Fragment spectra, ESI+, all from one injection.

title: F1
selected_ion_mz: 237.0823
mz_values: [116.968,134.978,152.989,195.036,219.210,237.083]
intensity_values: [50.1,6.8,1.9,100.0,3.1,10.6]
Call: Reads as calcium adduct ion (CaC8H21O3S+). Estimated probability 0.93. Retention 1163 s.

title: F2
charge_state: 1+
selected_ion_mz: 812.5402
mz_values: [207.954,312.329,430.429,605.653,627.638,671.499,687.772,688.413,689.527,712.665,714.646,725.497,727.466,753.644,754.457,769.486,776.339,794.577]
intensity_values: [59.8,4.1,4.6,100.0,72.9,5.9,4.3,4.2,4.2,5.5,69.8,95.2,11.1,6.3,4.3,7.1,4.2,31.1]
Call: Best ion formula, uncertain: C44H79NO10P+. Some main peaks are unassigned, so the spectrum may be mixed. Retention 1295 s.

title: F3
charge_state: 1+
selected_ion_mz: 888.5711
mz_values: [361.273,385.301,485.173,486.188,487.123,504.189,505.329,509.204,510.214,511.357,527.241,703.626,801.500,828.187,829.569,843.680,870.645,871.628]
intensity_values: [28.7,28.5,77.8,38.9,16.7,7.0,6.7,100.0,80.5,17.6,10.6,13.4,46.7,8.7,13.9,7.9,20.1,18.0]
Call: Best ion formula, uncertain: C50H83NO10P+. Retention 2161 s.

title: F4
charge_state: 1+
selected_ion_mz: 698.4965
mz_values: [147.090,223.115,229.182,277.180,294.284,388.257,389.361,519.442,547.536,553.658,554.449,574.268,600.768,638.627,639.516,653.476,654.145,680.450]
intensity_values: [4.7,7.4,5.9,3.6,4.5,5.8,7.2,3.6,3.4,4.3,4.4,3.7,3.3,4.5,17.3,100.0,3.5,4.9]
assignment: [null,null,null,null,null,null,"C23H49O4+",null,null,null,null,null,null,null,null,"C41H65O6+ loss of CH3NO",null,null]
Call: Best ion formula, uncertain: C42H68NO7+. Estimated probability 0.53. Retention 2606 s.

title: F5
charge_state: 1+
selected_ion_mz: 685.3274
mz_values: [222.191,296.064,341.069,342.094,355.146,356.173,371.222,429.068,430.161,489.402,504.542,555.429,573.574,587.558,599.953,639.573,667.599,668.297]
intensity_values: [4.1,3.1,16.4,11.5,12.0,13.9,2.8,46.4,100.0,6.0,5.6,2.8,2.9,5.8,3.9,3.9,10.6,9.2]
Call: Tentative formulas, best first: C34H50N2NaO11+, score 0.28; C36H49N2O11+, score 0.14. Retention 2407 s.

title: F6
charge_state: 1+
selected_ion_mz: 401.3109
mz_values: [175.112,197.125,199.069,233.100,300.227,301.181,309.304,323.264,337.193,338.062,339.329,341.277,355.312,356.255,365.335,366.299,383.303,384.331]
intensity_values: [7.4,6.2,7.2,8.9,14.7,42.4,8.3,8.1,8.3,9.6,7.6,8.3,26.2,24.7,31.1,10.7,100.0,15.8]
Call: Mass differences fit HCl to 365.335, C2H7N to 356.255. Retention 593 s.

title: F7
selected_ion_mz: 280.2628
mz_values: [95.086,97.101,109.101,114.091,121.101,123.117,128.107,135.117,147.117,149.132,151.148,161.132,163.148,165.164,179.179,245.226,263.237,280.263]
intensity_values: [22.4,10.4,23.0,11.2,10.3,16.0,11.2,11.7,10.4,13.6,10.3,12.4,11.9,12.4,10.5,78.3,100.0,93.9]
assignment: ["C7H11+","C7H13+","C8H13+","C6H12NO+","C9H13+","C9H15+","C7H14NO+","C10H15+","C11H15+","C11H17+","C11H19+",null,"C12H19+","C12H21+","C13H23+","C18H29+ loss of H2O + NH3","C18H31O+ loss of NH3","C18H34NO+ (precursor)"]
Call: Likely the lipid FA 18:2 amide (C18H33NO, [M+H]+). Estimated probability 0.76. Retention 2064 s.

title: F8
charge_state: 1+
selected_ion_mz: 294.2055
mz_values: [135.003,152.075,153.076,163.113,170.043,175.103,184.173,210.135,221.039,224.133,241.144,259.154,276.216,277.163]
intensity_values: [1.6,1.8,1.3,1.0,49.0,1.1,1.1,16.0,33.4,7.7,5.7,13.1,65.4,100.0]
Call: Best ion formula, uncertain: C17H28NO3+. A better scan would help confirm this. Some main peaks are unassigned, so the spectrum may be mixed. Retention 681 s.

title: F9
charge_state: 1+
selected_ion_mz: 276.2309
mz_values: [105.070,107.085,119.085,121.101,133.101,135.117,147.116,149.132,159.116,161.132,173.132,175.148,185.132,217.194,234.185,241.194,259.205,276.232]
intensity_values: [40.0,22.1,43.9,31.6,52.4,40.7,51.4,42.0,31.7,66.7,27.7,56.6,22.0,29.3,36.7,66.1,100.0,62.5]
assignment: ["C8H9+","C8H11+","C9H11+","C9H13+","C10H13+","C10H15+","C11H15+","C11H17+","C12H15+","C12H17+","C13H17+","C13H19+",null,"C16H25+ loss of C2H5NO","C15H24NO+ loss of C3H6","C18H25+ loss of H2O + NH3","C18H27O+ loss of NH3","C18H30NO+ (precursor)"]
Call: A weak lead: FA 18:4 amide, C18H29NO, [M+H]+. Estimated probability 0.52. Retention 401 s.

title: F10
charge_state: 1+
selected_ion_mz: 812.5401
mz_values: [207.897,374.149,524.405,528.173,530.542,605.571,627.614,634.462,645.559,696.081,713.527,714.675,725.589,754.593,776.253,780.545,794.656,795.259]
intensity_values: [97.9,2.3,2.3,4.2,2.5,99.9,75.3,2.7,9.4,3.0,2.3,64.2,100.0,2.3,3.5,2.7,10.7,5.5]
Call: Best ion formula, uncertain: C44H79NO10P+. Some main peaks are unassigned, so the spectrum may be mixed. Retention 426 s.

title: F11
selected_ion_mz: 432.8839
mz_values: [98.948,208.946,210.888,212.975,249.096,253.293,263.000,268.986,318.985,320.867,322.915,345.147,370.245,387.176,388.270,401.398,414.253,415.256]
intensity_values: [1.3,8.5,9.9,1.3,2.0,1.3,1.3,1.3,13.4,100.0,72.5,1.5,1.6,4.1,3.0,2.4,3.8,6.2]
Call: Reads as inorganic or metal-containing ion. Estimated probability 0.80. Retention 314 s.

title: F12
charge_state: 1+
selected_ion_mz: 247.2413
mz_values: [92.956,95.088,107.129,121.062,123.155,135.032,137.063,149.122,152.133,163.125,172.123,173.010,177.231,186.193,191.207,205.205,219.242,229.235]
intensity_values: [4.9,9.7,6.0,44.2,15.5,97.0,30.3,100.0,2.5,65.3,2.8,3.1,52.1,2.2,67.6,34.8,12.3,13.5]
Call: Composition C18H31+; not identified further. A better scan would help confirm this. Some main peaks are unassigned, so the spectrum may be mixed. Retention 2322 s.

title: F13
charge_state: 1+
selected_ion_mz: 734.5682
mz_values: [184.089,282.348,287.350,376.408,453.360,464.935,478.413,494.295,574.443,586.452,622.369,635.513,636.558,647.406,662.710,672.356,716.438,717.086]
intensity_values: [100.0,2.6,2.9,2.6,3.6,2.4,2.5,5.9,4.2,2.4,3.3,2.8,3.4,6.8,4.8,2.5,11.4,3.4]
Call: Best ion formula, uncertain: C40H81NO8P+. Estimated probability 0.66. Retention 1940 s.

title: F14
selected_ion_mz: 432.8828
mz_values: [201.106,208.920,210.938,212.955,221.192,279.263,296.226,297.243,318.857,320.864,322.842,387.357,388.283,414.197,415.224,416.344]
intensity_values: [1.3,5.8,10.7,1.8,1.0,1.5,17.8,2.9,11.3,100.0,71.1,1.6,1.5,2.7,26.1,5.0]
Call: Reads as inorganic or metal-containing ion. Estimated probability 0.80. Retention 397 s.

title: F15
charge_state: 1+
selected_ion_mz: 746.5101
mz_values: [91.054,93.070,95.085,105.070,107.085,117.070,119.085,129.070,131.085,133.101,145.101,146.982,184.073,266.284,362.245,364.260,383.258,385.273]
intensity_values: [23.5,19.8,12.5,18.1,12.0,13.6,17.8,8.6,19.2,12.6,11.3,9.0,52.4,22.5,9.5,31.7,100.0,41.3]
assignment: ["C7H7+","C7H9+","C7H11+","C8H9+","C8H11+","C9H9+","C9H11+","C10H9+","C10H11+","C10H13+","C11H13+",null,"C5H15NO4P+","C18H36N+","C18H37NO4P+","C18H39NO4P+","C25H35O3+","C25H37O3+"]
Call: Best ion formula, uncertain: C43H73NO7P+. Likely class: Glycerophospholipids. Estimated probability 0.70. Retention 3114 s.

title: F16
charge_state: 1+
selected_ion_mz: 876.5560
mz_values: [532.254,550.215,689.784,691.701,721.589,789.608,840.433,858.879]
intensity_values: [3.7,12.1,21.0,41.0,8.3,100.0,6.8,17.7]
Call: Best ion formula, uncertain: C45H83NO13P+. Some main peaks are unassigned, so the spectrum may be mixed. Retention 2678 s.

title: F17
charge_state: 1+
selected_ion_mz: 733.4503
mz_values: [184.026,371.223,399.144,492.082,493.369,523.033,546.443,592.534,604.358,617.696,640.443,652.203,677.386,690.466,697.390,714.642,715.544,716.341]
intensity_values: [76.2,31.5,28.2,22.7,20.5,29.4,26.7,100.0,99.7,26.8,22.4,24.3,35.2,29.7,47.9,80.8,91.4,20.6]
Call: Best ion formula, uncertain: C41H65O11+. Retention 1384 s.

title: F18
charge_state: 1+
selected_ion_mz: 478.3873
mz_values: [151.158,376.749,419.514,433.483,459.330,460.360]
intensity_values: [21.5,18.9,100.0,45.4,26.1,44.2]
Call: Best ion formula, uncertain: C29H52NO4+. Retention 2660 s.

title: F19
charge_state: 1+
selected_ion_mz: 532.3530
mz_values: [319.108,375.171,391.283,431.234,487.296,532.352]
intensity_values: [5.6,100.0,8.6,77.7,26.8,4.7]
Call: Tentative formulas, best first: C31H51NO4P+, score 0.81. The first would be C31H50NO4P as [M+H]+. If C31H51NO4P+: fragment formulas: 487.296 C29H44O4P+, 431.234 C25H36O4P+, 375.171 C21H28O4P+, 319.108 C17H20O4P+. Mass differences fit C2H7N to 487.296. Retention 1089 s.

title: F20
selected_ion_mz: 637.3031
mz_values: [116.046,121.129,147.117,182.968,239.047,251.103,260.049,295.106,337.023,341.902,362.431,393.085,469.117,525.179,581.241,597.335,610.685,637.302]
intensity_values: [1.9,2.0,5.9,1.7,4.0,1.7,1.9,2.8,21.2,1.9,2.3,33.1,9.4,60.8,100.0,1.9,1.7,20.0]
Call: Tentative formulas, best first: C28H46N4NaO11+, score 0.09. Mass differences fit C4H8 to 581.241. Small ions: 147.117 C11H15+. Retention 2273 s.

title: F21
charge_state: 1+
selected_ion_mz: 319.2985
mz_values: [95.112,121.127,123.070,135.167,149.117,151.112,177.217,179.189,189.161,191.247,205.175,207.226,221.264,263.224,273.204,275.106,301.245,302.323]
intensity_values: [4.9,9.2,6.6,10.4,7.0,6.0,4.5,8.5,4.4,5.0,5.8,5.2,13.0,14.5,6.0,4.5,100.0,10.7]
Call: Composition C22H39O+; not identified further. A better scan would help confirm this. Some main peaks are unassigned, so the spectrum may be mixed. Retention 1874 s.

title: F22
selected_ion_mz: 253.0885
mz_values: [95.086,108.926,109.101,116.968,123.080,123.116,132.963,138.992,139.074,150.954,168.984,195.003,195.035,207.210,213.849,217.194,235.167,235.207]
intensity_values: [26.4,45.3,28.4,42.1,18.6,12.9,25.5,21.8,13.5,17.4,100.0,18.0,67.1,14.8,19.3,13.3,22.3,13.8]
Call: Small ions: 123.080 C8H11O+, 109.101 C8H13+, 95.086 C7H11+. Retention 1938 s.

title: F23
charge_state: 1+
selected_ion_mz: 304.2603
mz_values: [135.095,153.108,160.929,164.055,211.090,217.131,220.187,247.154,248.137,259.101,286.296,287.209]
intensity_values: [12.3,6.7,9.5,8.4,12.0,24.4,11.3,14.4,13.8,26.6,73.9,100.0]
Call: Composition C18H35NNaO+; not identified further. Another ion of the same compound would help confirm this. Retention 1791 s.

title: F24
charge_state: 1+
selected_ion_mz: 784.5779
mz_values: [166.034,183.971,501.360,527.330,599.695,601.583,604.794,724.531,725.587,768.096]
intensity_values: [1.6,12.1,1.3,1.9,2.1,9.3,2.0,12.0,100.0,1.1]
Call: Best ion formula, uncertain: C44H83NO8P+. A better scan would help confirm this. Retention 3258 s.

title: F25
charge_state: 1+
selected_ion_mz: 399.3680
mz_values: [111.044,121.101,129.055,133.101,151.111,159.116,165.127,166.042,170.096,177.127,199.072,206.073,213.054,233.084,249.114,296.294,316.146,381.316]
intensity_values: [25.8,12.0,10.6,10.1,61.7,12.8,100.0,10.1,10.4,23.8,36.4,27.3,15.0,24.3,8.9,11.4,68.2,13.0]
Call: Small ions: 170.096 C12H12N+, 165.127 C11H17O+, 159.116 C12H15+, 151.111 C10H15O+, 133.101 C10H13+, 129.055 C6H9O3+, 121.101 C9H13+, 111.044 C6H7O2+. Retention 1005 s.

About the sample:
Organism or sample type: Mus musculus
Mass spectrometer: LTQ Orbitrap Velos
Study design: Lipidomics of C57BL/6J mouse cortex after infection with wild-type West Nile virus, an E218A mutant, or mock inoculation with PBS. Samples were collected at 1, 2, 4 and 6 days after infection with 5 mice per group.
Run details: extract: MPLEx chloroform/methanol, lipid phase; time: 2 days; strain: C57BL/6J; material: brain cortex; method: LC-MS/MS lipidomics, positive mode, C18 150 mm; treatment: wild-type West Nile virus
Study: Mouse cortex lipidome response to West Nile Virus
Tags: omics, lipidomics, WNV
